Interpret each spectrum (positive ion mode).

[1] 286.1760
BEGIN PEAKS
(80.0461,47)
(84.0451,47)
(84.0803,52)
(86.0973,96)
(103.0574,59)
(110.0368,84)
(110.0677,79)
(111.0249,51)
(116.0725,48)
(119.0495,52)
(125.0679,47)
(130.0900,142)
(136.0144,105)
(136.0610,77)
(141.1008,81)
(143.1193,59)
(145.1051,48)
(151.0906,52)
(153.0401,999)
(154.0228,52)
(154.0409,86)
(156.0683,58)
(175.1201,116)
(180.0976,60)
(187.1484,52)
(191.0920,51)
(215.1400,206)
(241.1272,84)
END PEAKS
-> Fragments with one fitting formula: 86.0973 C5H12N+, 84.0803 C5H10N+. No formula scored well. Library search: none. Observed at 64 s.

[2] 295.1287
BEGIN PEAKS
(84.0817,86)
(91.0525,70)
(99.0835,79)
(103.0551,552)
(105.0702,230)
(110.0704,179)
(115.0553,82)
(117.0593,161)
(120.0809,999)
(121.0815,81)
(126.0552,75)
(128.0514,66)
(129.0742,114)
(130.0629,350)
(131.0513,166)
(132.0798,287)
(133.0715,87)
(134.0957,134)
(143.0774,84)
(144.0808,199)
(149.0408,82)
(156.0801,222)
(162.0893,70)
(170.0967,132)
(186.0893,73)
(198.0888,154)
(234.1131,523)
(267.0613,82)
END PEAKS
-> Ion formula probably C14H19N2O5+. Likely class: Carboxylic acids and derivatives. Estimated probability 0.54. Observed at 65 s.
Peak formulas, by exact mass: 234.1131 = C13H16NO3+; 198.0888 = C13H12NO+; 186.0893 = C12H12NO+; 170.0967 = C12H12N+; 162.0893 = C10H12NO+; 156.0801 = C11H10N+; 144.0808 = C10H10N+; 134.0957 = C9H12N+; 132.0798 = C9H10N+; 126.0552 = C6H8NO2+; 120.0809 = C8H10N+; 105.0702 = C8H9+; 103.0551 = C8H7+; 91.0525 = C7H7+; 84.0817 = C5H10N+

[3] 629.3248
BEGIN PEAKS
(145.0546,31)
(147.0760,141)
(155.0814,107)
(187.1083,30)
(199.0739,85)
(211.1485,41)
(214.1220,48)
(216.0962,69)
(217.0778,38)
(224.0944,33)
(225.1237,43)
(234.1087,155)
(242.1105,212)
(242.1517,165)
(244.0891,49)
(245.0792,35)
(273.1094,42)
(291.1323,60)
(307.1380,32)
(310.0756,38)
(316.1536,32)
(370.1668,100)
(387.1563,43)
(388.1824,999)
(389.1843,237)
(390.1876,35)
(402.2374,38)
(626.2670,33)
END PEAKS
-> C26H45N8O10+; most likely C26H44N8O10 as [M+H]+. No structure assigned. Estimated probability 0.74. Observed at 129 s.
Peak formulas, by exact mass: 387.1563 = C9H23N8O9+; 242.1517 = C16H20NO+; 225.1237 = C11H17N2O3+; 216.0962 = C8H14N3O4+; 214.1220 = C14H16NO+; 199.0739 = C13H11O2+; 155.0814 = C7H11N2O2+; 147.0760 = C5H11N2O3+

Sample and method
Organism: Mus musculus
Mass spectrometer: maXis
Study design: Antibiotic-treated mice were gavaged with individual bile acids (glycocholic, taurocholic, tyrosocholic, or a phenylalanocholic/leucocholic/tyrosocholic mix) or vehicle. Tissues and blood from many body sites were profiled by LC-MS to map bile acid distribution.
Extract: methanol-water (7:3)
Method: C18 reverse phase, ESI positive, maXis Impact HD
Background: antibiotic treated (ampicillin, vancomycin, neomycin, metronidazole)
Treatment: gavage of Glycocholic acid
Material: duodenum
Health: healthy
Study: Antibiotic Mice All Tissue
Accession: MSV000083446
